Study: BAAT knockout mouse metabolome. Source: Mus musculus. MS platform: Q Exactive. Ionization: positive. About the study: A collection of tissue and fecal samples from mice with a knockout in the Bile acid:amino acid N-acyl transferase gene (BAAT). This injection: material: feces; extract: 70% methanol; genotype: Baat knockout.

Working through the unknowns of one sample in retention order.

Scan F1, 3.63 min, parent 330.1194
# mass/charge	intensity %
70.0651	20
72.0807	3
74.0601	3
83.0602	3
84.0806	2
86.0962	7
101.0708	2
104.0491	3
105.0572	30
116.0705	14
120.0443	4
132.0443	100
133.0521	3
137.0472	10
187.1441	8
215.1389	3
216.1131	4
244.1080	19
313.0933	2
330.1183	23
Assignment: C15H16N5O4+; most likely C15H15N5O4 as [M+H]+. No structure assigned.
Annotated peaks: 330.1183 precursor | 244.1080 C13H14N3O2+ (loss of C2H2N2O2) | 216.1131 C12H14N3O+ | 137.0472 C7H7NO2+• | 132.0443 C8H6NO+ | 116.0705 C5H10NO2+ | 105.0572 C7H7N+• | 70.0651 C4H8N+

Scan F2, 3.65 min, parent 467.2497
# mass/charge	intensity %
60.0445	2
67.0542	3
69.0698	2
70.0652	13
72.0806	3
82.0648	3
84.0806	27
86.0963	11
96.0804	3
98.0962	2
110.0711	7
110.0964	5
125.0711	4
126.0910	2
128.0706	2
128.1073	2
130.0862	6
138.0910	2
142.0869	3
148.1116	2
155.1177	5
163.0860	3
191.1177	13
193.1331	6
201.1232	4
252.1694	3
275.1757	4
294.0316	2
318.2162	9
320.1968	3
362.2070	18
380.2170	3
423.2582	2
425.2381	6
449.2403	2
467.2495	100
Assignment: Ion formula probably C22H35N4O7+.
Annotated peaks: 467.2495 precursor | 449.2403 C22H33N4O6+ (loss of H2O) | 425.2381 C20H33N4O6+ (loss of C2H2O) | 423.2582 C21H35N4O5+ (loss of CO2) | 380.2170 C19H30N3O5+ (loss of C3H5NO2) | 362.2070 C19H28N3O4+ | 320.1968 C17H26N3O3+ | 318.2162 C18H28N3O2+ | 275.1757 C16H23N2O2+ | 252.1694 C13H22N3O2+ | 201.1232 C9H17N2O3+ | 193.1331 C11H17N2O+ | 191.1177 C11H15N2O+ | 163.0860 C9H11N2O+ | 155.1177 C8H15N2O+ | 148.1116 C10H14N+ | 142.0869 C7H12NO2+ | 138.0910 C8H12NO+ | 130.0862 C6H12NO2+ | 128.1073 C7H14NO+ | 128.0706 C6H10NO2+ | 126.0910 C7H12NO+ | 125.0711 C6H9N2O+ | 110.0964 C7H12N+ | 110.0711 C5H8N3+ | 98.0962 C6H12N+ | 96.0804 C6H10N+ | 86.0963 C5H12N+ | 84.0806 C5H10N+ | 82.0648 C5H8N+ | 72.0806 C4H10N+ | 70.0652 C4H8N+ | 69.0698 C5H9+ | 67.0542 C5H7+ | 60.0445 C2H6NO+
Candidates for C22H34N4O7 [M+H]+, with the chance of each: CC(=O)NC(CCCCN=c1ccn(CCCCC(NC(C)=O)C(=O)O)c(C)c1O)C(=O)O, p=11% | not listed, p=89%

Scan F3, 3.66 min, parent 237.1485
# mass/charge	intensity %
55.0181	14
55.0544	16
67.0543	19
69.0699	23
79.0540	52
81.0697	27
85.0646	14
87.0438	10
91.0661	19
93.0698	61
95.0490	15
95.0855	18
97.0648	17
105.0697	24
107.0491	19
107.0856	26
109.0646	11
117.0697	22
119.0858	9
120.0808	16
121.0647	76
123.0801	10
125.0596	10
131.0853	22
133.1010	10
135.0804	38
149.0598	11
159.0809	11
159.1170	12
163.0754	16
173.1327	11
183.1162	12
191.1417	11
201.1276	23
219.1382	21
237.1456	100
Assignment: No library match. Formula: undetermined. Mass differences fit H2O to 219.1382, 2 H2O to 201.1276, 3 H2O to 183.1162, CH2O2 + H2O to 173.1327. Small ions: 173.1327 C13H17+, 159.1170 C12H15+, 135.0804 C9H11O+, 133.1010 C10H13+, 131.0853 C10H11+, 125.0596 C7H9O2+, 123.0801 C8H11O+, 121.0647 C8H9O+, 119.0858 C9H11+, 117.0697 C9H9+, 109.0646 C7H9O+, 107.0856 C8H11+, 107.0491 C7H7O+, 105.0697 C8H9+, 97.0648 C6H9O+, 95.0855 C7H11+, 95.0490 C6H7O+, 93.0698 C7H9+, 87.0438 C4H7O2+, 85.0646 C5H9O+, 81.0697 C6H9+, 79.0540 C6H7+, 69.0699 C5H9+, 67.0543 C5H7+, 55.0544 C4H7+, 55.0181 C3H3O+.

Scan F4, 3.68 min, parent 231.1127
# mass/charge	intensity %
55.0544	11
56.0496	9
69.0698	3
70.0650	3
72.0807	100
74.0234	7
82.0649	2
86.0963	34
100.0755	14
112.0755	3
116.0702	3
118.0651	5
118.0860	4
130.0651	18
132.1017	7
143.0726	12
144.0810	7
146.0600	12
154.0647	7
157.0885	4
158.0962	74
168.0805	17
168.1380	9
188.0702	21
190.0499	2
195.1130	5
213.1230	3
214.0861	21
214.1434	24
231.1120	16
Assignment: Likely Tetrahydroharman-3-carboxylic acid, CC1NC(C(=O)O)Cc2c1[nH]c1ccccc21 (C13H14N2O2, [M+H]+).
Annotated peaks: 231.1120 precursor | 214.0861 C13H12NO2+ (loss of NH3) | 188.0702 C11H10NO2+ (loss of C2H5N) | 168.0805 C12H10N+ (loss of CH5NO2) | 158.0962 C11H12N+ (loss of C2H3NO2) | 154.0647 C11H8N+ (loss of C2H7NO2) | 146.0600 C9H8NO+ (loss of C4H7NO) | 144.0810 C10H10N+ (loss of C3H5NO2) | 143.0726 C10H9N+• | 130.0651 C9H8N+ indolylmethyl (quinolinium) | 118.0651 C8H8N+ | 100.0755 C5H10NO+ | 74.0234 C2H4NO2+ | 72.0807 C4H10N+ | 56.0496 C3H6N+ | 55.0544 C4H7+
Candidates for C13H14N2O2 [M+H]+, with the chance of each: Tetrahydroharman-3-carboxylic acid, CC1NC(C(=O)O)Cc2c1[nH]c1ccccc21, p=78% | CC1c2c([nH]c3ccccc23)CNC1C(=O)O, p=4% | not listed, p=18%

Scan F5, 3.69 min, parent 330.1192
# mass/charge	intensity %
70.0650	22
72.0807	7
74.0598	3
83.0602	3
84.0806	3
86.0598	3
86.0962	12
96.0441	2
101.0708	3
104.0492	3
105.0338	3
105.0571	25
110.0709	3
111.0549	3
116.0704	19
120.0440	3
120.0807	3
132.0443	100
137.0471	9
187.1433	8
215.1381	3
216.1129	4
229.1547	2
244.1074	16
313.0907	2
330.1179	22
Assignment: C15H16N5O4+; most likely C15H15N5O4 as [M+H]+. No structure assigned.
Annotated peaks: 330.1179 precursor | 244.1074 C13H14N3O2+ (loss of C2H2N2O2) | 132.0443 C8H6NO+ | 116.0704 C5H10NO2+ | 105.0571 C7H7N+• | 72.0807 C4H10N+ | 70.0650 C4H8N+

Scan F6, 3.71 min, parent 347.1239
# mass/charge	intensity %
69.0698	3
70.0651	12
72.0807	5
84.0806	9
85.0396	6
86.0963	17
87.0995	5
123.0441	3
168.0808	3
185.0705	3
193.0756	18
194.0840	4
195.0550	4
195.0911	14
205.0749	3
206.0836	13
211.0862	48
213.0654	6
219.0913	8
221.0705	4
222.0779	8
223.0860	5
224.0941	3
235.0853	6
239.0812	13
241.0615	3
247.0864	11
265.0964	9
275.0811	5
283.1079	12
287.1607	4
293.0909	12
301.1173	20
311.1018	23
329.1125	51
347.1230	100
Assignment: C17H19N2O6+; most likely C17H18N2O6 as [M+H]+. No structure assigned.
Annotated peaks: 347.1230 precursor | 329.1125 C17H17N2O5+ (loss of H2O) | 311.1018 C17H15N2O4+ (loss of 2 H2O) | 301.1173 C16H17N2O4+ (loss of CH2O2) | 293.0909 C17H13N2O3+ (loss of 3 H2O) | 283.1079 C16H15N2O3+ (loss of CH2O2 + H2O) | 275.0811 C17H11N2O2+ (loss of H8O4) | 265.0964 C16H13N2O2+ (loss of CH6O4) | 247.0864 C16H11N2O+ | 239.0812 C14H11N2O2+ | 223.0860 C14H11N2O+ | 222.0779 C14H10N2O+• | 221.0705 C14H9N2O+ | 219.0913 C15H11N2+ | 213.0654 C12H9N2O2+ | 211.0862 C13H11N2O+ | 206.0836 C14H10N2+• | 205.0749 C14H9N2+ | 195.0911 C13H11N2+ | 195.0550 C12H7N2O+ | 193.0756 C13H9N2+ | 185.0705 C11H9N2O+ | 168.0808 C12H10N+ | 123.0441 C7H7O2+ | 86.0963 C5H12N+ | 85.0396 C3H5N2O+ | 84.0806 C5H10N+ | 72.0807 C4H10N+ | 70.0651 C4H8N+ | 69.0698 C5H9+
Candidates for C17H18N2O6 [M+H]+, with the chance of each: O=C(O)c1cc2c([nH]c3ccccc32)c(C(O)CC(O)C(O)CO)n1 (in silico), p=18% | not listed, p=82%

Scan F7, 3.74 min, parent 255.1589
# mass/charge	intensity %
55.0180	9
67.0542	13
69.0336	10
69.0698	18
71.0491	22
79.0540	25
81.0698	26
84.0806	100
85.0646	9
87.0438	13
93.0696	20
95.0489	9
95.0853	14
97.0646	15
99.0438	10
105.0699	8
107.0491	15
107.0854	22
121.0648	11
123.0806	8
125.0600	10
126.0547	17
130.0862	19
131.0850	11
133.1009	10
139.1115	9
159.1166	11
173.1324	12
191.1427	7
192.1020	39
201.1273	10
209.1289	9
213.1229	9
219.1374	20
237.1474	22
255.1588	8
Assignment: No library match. Formula: undetermined. Mass differences fit H2O to 237.1474, 2 H2O to 219.1374, 3 H2O to 201.1273. Small ions: 139.1115 C9H15O+, 133.1009 C10H13+, 125.0600 C7H9O2+, 123.0806 C8H11O+, 121.0648 C8H9O+, 107.0854 C8H11+, 107.0491 C7H7O+, 105.0699 C8H9+, 99.0438 C5H7O2+, 97.0646 C6H9O+, 95.0853 C7H11+, 95.0489 C6H7O+, 93.0696 C7H9+, 87.0438 C4H7O2+, 85.0646 C5H9O+, 84.0806 C5H10N+, 81.0698 C6H9+, 79.0540 C6H7+, 71.0491 C4H7O+, 69.0698 C5H9+, 69.0336 C4H5O+, 67.0542 C5H7+, 55.0180 C3H3O+.

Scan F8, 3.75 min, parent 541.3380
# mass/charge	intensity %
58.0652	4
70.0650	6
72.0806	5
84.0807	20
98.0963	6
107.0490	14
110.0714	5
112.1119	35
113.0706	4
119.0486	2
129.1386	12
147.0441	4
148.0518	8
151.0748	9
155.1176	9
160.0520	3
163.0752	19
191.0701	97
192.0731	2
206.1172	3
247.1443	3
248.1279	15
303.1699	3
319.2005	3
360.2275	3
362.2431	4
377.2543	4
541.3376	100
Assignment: C30H45N4O5+; most likely C30H44N4O5 as [M+H]+. No structure assigned.
Annotated peaks: 541.3376 precursor | 377.2543 C20H33N4O3+ | 248.1279 C14H18NO3+ | 191.0701 C11H11O3+ | 163.0752 C10H11O2+ | 155.1176 C8H15N2O+ | 151.0748 C9H11O2+ | 129.1386 C7H17N2+ | 112.1119 C7H14N+ | 110.0714 C5H8N3+ | 107.0490 C7H7O+ | 98.0963 C6H12N+ | 84.0807 C5H10N+ | 72.0806 C4H10N+ | 70.0650 C4H8N+ | 58.0652 C3H8N+

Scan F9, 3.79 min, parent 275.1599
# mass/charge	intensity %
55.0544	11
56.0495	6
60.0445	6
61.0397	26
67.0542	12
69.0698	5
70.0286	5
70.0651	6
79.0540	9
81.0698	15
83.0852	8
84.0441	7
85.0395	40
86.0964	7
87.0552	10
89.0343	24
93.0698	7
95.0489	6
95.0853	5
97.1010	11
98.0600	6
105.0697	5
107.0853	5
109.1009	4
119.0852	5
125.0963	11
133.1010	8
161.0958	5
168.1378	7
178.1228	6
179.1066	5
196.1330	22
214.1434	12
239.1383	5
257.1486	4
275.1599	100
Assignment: C12H23N2O5+; most likely C12H22N2O5 as [M+H]+. No structure assigned. A better scan would help confirm this.
Annotated peaks: 275.1599 precursor | 257.1486 C12H21N2O4+ (loss of H2O) | 239.1383 C12H19N2O3+ (loss of 2 H2O) | 214.1434 C11H20NO3+ (loss of CH3NO2) | 196.1330 C11H18NO2+ (loss of CH5NO3) | 179.1066 C11H15O2+ (loss of CH8N2O3) | 178.1228 C11H16NO+ (loss of CH7NO4) | 168.1378 C10H18NO+ | 161.0958 C11H13O+ | 133.1010 C10H13+ | 125.0963 C8H13O+ | 119.0852 C9H11+ | 109.1009 C8H13+ | 107.0853 C8H11+ | 105.0697 C8H9+ | 98.0600 C5H8NO+ | 97.1010 C7H13+ | 95.0853 C7H11+ | 95.0489 C6H7O+ | 93.0698 C7H9+ | 89.0343 C2H5N2O2+ | 87.0552 C3H7N2O+ | 86.0964 C5H12N+ | 85.0395 C3H5N2O+ | 84.0441 C4H6NO+ | 83.0852 C6H11+ | 81.0698 C6H9+ | 79.0540 C6H7+ | 70.0651 C4H8N+ | 70.0286 C3H4NO+ | 69.0698 C5H9+ | 67.0542 C5H7+ | 60.0445 C2H6NO+ | 56.0495 C3H6N+ | 55.0544 C4H7+
Candidates for C12H22N2O5 [M+H]+, with the chance of each: COC(=O)C(CC(C)C)NC(=O)CCC(N)C(=O)O (in silico), p=16% | not listed, p=84%

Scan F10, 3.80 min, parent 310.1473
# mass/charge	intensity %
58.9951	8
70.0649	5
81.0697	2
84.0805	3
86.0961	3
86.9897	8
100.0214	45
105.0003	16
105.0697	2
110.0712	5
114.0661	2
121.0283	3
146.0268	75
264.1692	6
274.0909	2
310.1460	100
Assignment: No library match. Ranked ion formulas (unconfirmed): C16H24NO3S+ (80% of fragment height). Top candidate: [M+H]+ of C16H23NO3S. Under C16H24NO3S+: fragment formulas: 146.0268 C5H8NO2S+, 105.0003 C3H5O2S+, 100.0214 C4H6NS+, 86.9897 C3H3OS+, 84.0805 C5H10N+, 70.0649 C4H8N+, 58.9951 C2H3S+.

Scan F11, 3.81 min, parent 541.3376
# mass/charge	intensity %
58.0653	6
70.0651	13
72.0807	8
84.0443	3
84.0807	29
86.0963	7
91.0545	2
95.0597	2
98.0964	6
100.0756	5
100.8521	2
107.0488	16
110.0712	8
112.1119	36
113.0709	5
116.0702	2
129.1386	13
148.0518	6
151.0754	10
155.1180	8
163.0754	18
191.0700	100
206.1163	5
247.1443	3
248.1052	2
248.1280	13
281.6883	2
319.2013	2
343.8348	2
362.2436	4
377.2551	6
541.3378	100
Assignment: C30H45N4O5+; most likely C30H44N4O5 as [M+H]+. No structure assigned.
Annotated peaks: 541.3378 precursor | 377.2551 C20H33N4O3+ | 362.2436 C20H32N3O3+ | 248.1280 C14H18NO3+ | 191.0700 C11H11O3+ | 163.0754 C10H11O2+ | 155.1180 C8H15N2O+ | 151.0754 C9H11O2+ | 129.1386 C7H17N2+ | 113.0709 C5H9N2O+ | 112.1119 C7H14N+ | 110.0712 C5H8N3+ | 107.0488 C7H7O+ | 100.0756 C5H10NO+ | 98.0964 C6H12N+ | 86.0963 C5H12N+ | 84.0807 C5H10N+ | 72.0807 C4H10N+ | 70.0651 C4H8N+ | 58.0653 C3H8N+
Candidates for C30H44N4O5 [M+H]+, with the chance of each: COc1ccc(C=CC(=O)NCCCNCCCCNCCCNC(=O)CCc2ccc(O)cc2)cc1OC (in silico), p=6% | COc1ccc(C=CC(=O)NCCCNCCCCN(CCCN)C(=O)CCc2ccc(O)cc2)cc1OC (in silico), p=4% | not listed, p=90%

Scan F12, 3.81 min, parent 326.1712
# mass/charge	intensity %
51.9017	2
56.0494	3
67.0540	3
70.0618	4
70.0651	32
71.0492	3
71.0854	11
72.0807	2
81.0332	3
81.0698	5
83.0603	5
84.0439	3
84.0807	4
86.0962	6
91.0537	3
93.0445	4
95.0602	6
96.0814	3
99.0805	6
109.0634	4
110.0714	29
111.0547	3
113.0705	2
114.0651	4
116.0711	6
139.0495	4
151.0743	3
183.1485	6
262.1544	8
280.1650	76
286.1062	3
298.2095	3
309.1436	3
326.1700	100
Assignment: Ion formula probably C15H24N3O5+. A better scan would help confirm this.
Annotated peaks: 326.1700 precursor | 309.1436 C15H21N2O5+ (loss of NH3) | 280.1650 C14H22N3O3+ (loss of CH2O2) | 262.1544 C14H20N3O2+ (loss of CH2O2 + H2O) | 183.1485 C10H19N2O+ | 139.0495 C6H7N2O2+ | 116.0711 C5H10NO2+ | 114.0651 C4H8N3O+ | 111.0547 C5H7N2O+ | 110.0714 C5H8N3+ | 99.0805 C6H11O+ | 95.0602 C5H7N2+ | 93.0445 C5H5N2+ | 86.0962 C5H12N+ | 84.0807 C5H10N+ | 83.0603 C4H7N2+ | 81.0698 C6H9+ | 71.0854 C5H11+ | 70.0651 C4H8N+

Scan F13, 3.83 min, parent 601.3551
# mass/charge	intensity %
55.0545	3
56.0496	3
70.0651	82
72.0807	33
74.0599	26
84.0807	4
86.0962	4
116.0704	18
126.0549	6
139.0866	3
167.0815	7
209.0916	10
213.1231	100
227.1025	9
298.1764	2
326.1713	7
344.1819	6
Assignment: Ion formula probably C27H49N6O9+.
Annotated peaks: 344.1819 C15H26N3O6+ | 326.1713 C15H24N3O5+ | 227.1025 C10H15N2O4+ | 213.1231 C10H17N2O3+ | 209.0916 C10H13N2O3+ | 167.0815 C8H11N2O2+ | 126.0549 C6H8NO2+ | 116.0704 C5H10NO2+ | 86.0962 C5H12N+ | 84.0807 C5H10N+ | 74.0599 C3H8NO+ | 72.0807 C4H10N+ | 70.0651 C4H8N+

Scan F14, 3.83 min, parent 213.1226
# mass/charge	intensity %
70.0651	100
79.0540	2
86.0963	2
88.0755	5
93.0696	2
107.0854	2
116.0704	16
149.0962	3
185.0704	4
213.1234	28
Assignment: [M+H]+ of C10H16N2O3; a weak lead is Pro-Pro, O=C(O)C1CCCN1C(=O)C1CCCN1 or something close to it. Likely class: Carboxylic acids and derivatives.
Annotated peaks: 213.1234 precursor | 116.0704 C5H10NO2+ (loss of C5H7NO) | 88.0755 C4H10NO+ | 70.0651 C4H8N+
Candidates for C10H16N2O3 [M+H]+, with the chance of each: Pro-Pro, O=C(O)C1CCCN1C(=O)C1CCCN1, p=57% | not listed, p=43%

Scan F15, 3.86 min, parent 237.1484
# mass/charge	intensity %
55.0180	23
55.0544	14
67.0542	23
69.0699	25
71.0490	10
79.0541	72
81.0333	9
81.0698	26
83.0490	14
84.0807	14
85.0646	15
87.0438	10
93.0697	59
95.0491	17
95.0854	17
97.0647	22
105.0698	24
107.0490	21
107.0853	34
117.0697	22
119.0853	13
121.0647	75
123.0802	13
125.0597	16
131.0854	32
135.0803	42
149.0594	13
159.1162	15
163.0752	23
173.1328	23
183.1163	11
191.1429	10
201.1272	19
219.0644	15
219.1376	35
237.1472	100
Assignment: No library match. Formula: undetermined. Mass differences fit H2O to 219.1376, 2 H2O to 201.1272, 3 H2O to 183.1163, CH2O2 + H2O to 173.1328. Small ions: 173.1328 C13H17+, 159.1162 C12H15+, 135.0803 C9H11O+, 131.0854 C10H11+, 125.0597 C7H9O2+, 123.0802 C8H11O+, 121.0647 C8H9O+, 119.0853 C9H11+, 117.0697 C9H9+, 107.0853 C8H11+, 107.0490 C7H7O+, 105.0698 C8H9+, 97.0647 C6H9O+, 95.0854 C7H11+, 95.0491 C6H7O+, 93.0697 C7H9+, 87.0438 C4H7O2+, 85.0646 C5H9O+, 84.0807 C5H10N+, 83.0490 C5H7O+, 81.0698 C6H9+, 81.0333 C5H5O+, 79.0541 C6H7+, 71.0490 C4H7O+, 69.0699 C5H9+, 67.0542 C5H7+, 55.0544 C4H7+, 55.0180 C3H3O+.
